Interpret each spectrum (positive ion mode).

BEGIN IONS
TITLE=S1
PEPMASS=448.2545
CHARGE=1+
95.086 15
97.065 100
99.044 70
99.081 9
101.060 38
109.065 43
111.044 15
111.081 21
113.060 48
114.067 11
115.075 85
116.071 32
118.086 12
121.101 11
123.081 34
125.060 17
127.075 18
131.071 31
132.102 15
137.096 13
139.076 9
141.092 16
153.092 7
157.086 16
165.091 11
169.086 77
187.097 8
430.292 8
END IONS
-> Tentative composition C21H38NO9+. Retention time: 146 s.
Peak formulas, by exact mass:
  95.086: C7H11+
  97.065: C6H9O+
  99.044: C5H7O2+
  99.081: C6H11O+
  101.060: C5H9O2+
  109.065: C7H9O+
  111.044: C6H7O2+
  111.081: C7H11O+
  113.060: C6H9O2+
  115.075: C6H11O2+
  121.101: C9H13+
  123.081: C8H11O+
  125.060: C7H9O2+
  127.075: C7H11O2+
  131.071: C6H11O3+
  137.096: C9H13O+
  139.076: C8H11O2+
  141.092: C8H13O2+
  153.092: C9H13O2+
  157.086: C8H13O3+
  165.091: C10H13O2+
  169.086: C9H13O3+
  187.097: C9H15O4+

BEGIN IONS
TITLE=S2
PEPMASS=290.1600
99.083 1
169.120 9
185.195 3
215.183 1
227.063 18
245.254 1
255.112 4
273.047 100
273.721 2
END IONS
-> Ion formula C13H24NO6+; adduct and structure open. This scan alone may not settle the call. Some main peaks are unassigned, so the spectrum may be mixed. Retention time: 147 s.

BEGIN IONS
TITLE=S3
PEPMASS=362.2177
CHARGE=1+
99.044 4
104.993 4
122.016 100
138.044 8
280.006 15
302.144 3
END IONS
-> Ion formula C17H32NO7+; adduct and structure open. This scan alone may not settle the call. Retention time: 152 s.
Chance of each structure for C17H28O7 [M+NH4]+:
  [6-oxo-6-(2-prop-2-enoyloxyethoxy)hexyl] 6-hydroxyhexanoate, C=CC(=O)OCCOC(=O)CCCCCOC(=O)CCCCCO (10%)
  C=CC(=O)OCCCOC(C1COC(C)(C)O1)C1COC(C)(C)O1 (4%)
  other (86%)

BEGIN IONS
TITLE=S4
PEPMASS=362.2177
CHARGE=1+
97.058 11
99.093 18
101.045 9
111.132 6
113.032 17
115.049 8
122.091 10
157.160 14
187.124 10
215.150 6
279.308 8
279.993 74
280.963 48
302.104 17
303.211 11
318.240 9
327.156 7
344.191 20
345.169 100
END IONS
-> Ion formula C17H32NO7+; adduct and structure open. This scan alone may not settle the call. Retention time: 152 s.

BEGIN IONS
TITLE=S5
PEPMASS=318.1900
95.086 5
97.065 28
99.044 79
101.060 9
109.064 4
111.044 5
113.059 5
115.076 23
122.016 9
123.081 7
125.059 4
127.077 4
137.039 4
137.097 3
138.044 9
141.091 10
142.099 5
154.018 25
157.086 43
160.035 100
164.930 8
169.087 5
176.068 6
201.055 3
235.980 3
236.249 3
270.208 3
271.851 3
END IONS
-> Likely formula C15H24O6 ([M+NH4]+, ion C15H28NO6+). This scan alone may not settle the call. Retention time: 152 s.
Peak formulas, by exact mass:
  95.086: C7H11+
  97.065: C6H9O+
  99.044: C5H7O2+
  101.060: C5H9O2+
  109.064: C7H9O+
  111.044: C6H7O2+
  113.059: C6H9O2+
  115.076: C6H11O2+
  123.081: C8H11O+ loss of C7H17NO5
  125.059: C7H9O2+ loss of C8H19NO4
  141.091: C8H13O2+ loss of C7H15NO4
  157.086: C8H13O3+ loss of C7H15NO3
  169.087: C9H13O3+ loss of C6H15NO3

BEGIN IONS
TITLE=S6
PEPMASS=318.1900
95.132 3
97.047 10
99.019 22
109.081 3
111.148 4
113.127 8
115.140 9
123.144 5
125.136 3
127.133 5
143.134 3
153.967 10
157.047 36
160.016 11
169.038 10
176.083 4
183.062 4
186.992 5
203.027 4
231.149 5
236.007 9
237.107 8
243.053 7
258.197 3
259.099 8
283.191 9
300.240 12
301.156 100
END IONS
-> Tentative composition C15H28NO6+. This scan alone may not settle the call. Some main peaks are unassigned, so the spectrum may be mixed. Retention time: 153 s.

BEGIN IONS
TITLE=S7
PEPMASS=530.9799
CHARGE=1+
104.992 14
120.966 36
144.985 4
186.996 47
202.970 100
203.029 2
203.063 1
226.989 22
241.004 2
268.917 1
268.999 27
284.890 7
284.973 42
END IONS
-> Likely inorganic or metal-containing ion. Retention time: 159 s.

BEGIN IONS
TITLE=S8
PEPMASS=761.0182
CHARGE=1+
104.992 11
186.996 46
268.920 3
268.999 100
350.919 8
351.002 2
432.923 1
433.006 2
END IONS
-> Probably not a sample metabolite as such: salt cluster ion, C18H27O18Na10+. Retention time: 161 s.

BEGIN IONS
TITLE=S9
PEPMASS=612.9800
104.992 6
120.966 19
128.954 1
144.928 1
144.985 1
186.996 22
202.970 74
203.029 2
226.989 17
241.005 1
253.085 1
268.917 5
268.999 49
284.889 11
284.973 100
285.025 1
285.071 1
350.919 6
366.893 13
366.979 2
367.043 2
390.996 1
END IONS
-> Likely inorganic or metal-containing ion. Retention time: 163 s.

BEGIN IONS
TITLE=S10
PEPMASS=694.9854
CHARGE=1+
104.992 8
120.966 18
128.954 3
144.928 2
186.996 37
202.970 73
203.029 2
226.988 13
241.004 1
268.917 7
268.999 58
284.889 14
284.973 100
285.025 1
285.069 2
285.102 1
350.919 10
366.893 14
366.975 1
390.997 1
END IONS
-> Likely inorganic or metal-containing ion. Retention time: 163 s.

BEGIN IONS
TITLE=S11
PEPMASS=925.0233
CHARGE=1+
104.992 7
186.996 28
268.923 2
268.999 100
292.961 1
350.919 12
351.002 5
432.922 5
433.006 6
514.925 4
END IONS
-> Probably not a sample metabolite as such: salt cluster ion, C22H33O22Na12+. Retention time: 164 s.

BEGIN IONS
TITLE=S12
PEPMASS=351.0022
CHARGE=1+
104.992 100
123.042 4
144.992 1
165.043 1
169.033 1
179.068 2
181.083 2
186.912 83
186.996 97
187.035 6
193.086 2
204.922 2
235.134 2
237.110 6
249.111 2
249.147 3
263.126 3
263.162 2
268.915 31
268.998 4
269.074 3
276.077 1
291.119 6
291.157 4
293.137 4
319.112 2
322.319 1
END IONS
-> Probably not a sample metabolite as such: salt cluster ion, C8H12O8Na5+. This scan alone may not settle the call. Retention time: 166 s.

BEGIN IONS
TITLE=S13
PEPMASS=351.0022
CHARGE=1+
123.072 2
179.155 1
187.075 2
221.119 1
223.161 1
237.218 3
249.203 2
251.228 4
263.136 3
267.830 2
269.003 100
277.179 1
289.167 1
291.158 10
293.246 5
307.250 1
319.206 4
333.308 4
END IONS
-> Probably not a sample metabolite as such: salt cluster ion, C8H12O8Na5+. This scan alone may not settle the call. Retention time: 167 s.

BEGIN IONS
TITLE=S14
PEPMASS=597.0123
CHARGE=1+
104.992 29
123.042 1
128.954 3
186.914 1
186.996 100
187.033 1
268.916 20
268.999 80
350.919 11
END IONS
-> Probably not a sample metabolite as such: salt cluster ion, C14H21O14Na8+. Retention time: 168 s.

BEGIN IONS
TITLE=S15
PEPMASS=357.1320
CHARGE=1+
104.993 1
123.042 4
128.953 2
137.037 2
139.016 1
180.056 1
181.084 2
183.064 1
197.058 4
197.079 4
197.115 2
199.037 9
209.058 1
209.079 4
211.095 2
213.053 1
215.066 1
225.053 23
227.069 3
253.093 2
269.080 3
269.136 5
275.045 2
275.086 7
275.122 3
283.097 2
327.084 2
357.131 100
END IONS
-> Ion formula C12H25N2O8S+; adduct and structure open. This scan alone may not settle the call. Retention time: 169 s.

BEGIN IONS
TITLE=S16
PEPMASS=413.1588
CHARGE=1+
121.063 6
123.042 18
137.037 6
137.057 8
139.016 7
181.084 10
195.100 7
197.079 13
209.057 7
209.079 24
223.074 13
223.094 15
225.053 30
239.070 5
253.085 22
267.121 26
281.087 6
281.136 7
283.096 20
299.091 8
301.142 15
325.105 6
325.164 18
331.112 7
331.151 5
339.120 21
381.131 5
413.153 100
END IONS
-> Tentative formulas, best first: C21H26NaO7+ (96% of fragment height). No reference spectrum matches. Retention time: 170 s.

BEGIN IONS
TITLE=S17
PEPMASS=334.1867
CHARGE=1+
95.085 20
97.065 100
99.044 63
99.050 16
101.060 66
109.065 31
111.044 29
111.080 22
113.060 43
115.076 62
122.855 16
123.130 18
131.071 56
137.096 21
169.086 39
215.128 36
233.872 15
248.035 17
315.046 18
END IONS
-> Likely formula C15H24O7 ([M+NH4]+, ion C15H28NO7+). This scan alone may not settle the call. Retention time: 174 s.
Peak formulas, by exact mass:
  95.085: C7H11+
  97.065: C6H9O+
  99.044: C5H7O2+
  101.060: C5H9O2+
  109.065: C7H9O+
  111.044: C6H7O2+
  111.080: C7H11O+
  113.060: C6H9O2+
  115.076: C6H11O2+
  131.071: C6H11O3+
  137.096: C9H13O+ loss of C6H15NO6
  169.086: C9H13O3+ loss of C6H15NO4
  215.128: C11H19O4+ loss of C4H9NO3

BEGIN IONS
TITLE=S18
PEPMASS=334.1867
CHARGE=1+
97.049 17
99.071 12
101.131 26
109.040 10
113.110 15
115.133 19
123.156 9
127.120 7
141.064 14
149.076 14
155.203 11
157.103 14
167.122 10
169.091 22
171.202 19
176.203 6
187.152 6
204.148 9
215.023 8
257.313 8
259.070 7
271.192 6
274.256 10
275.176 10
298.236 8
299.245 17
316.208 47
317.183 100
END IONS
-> Tentative composition C15H28NO7+. This scan alone may not settle the call. Retention time: 174 s.

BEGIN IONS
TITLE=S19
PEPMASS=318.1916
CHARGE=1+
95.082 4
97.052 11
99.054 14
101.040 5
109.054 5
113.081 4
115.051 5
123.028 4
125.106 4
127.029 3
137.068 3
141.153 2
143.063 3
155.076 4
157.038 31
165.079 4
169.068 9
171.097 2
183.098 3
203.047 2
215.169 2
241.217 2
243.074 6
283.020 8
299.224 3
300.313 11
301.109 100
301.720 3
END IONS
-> Ion formula C15H28NO6+; adduct and structure open. This scan alone may not settle the call. Some main peaks are unassigned, so the spectrum may be mixed. Retention time: 175 s.

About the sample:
Organism: Homo sapiens
Mass spectrometer: LTQ Velos ETD
Sample: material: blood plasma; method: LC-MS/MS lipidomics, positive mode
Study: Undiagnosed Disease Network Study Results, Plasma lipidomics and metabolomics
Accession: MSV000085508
